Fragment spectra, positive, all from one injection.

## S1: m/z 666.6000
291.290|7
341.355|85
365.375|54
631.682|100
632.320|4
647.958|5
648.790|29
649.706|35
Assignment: The ion is C41H80NO5+. This scan alone may not settle the call. Some main peaks are unassigned, so the spectrum may be mixed. tR 3886 s.

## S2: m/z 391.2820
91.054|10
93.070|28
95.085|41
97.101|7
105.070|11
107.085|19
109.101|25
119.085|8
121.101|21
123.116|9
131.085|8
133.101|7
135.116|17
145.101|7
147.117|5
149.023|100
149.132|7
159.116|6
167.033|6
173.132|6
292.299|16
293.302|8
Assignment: Likely formula C24H38O4 ([M+H]+, ion C24H39O4+). Estimated probability 0.75. tR 3902 s.
Peaks:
- 173.132 C13H17+
- 167.033 C8H7O4+
- 159.116 C12H15+
- 149.132 C11H17+
- 149.023 C8H5O3+
- 147.117 C11H15+
- 145.101 C11H13+
- 135.116 C10H15+
- 133.101 C10H13+
- 131.085 C10H11+
- 123.116 C9H15+
- 121.101 C9H13+
- 119.085 C9H11+
- 109.101 C8H13+
- 107.085 C8H11+
- 105.070 C8H9+
- 97.101 C7H13+
- 95.085 C7H11+
- 93.070 C7H9+
- 91.054 C7H7+

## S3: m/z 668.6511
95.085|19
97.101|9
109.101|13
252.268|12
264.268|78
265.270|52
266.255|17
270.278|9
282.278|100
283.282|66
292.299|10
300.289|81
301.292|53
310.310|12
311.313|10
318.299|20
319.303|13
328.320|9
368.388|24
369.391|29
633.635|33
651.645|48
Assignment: Likely formula C42H85NO4 ([M+H]+, ion C42H86NO4+). Likely class: Sphingolipids. Estimated probability 0.96. tR 3912 s.
Peaks:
- 368.388 C24H50NO+
- 328.320 C20H42NO2+
- 318.299 C18H40NO3+
- 310.310 C20H40NO+
- 300.289 C18H38NO2+
- 292.299 C20H38N+
- 282.278 C18H36NO+
- 270.278 C17H36NO+
- 264.268 C18H34N+
- 252.268 C17H34N+
- 109.101 C8H13+
- 97.101 C7H13+
- 95.085 C7H11+

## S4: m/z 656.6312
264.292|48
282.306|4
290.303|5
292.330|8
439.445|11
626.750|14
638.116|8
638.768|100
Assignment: Ion formula probably C44H82NO2+. This scan alone may not settle the call. Some main peaks are unassigned, so the spectrum may be mixed. tR 3885 s.

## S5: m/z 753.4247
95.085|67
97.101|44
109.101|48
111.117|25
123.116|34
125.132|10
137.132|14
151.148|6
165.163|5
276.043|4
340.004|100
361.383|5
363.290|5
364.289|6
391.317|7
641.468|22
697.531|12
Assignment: Low-mass fragments fit 165.163 C12H21+, 151.148 C11H19+, 137.132 C10H17+, 125.132 C9H17+, 123.116 C9H15+, 111.117 C8H15+, 109.101 C8H13+, 97.101 C7H13+, 95.085 C7H11+. tR 3884 s.

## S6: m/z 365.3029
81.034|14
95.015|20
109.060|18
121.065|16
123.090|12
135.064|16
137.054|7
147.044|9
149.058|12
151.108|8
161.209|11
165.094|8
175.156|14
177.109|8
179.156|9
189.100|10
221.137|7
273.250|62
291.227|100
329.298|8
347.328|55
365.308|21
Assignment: The ion is C23H41O3+. This scan alone may not settle the call. Some main peaks are unassigned, so the spectrum may be mixed. tR 3877 s.

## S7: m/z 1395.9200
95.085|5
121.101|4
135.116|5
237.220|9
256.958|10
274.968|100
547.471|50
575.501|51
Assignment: Likely formula C75H138O17P2 ([M+Na]+, ion C75H138NaO17P2+). Some main peaks are unassigned, so the spectrum may be mixed. tR 3908 s.

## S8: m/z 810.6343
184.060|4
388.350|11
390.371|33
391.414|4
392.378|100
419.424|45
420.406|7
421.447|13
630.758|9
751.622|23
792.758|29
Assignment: The ion is C47H89NO7P+. This scan alone may not settle the call. Some main peaks are unassigned, so the spectrum may be mixed. tR 3881 s.

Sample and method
Species: Homo sapiens
Acquired on: LTQ Orbitrap Velos
Preparation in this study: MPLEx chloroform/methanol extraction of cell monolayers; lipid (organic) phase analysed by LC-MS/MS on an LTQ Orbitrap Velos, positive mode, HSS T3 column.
Sample: time: 24 h; material: primary human airway epithelial cells; method: lipidomics LC-MS/MS positive mode, HSS T3 column, LTQ Orbitrap Velos; treatment: icMERS-CoV infection
Dataset: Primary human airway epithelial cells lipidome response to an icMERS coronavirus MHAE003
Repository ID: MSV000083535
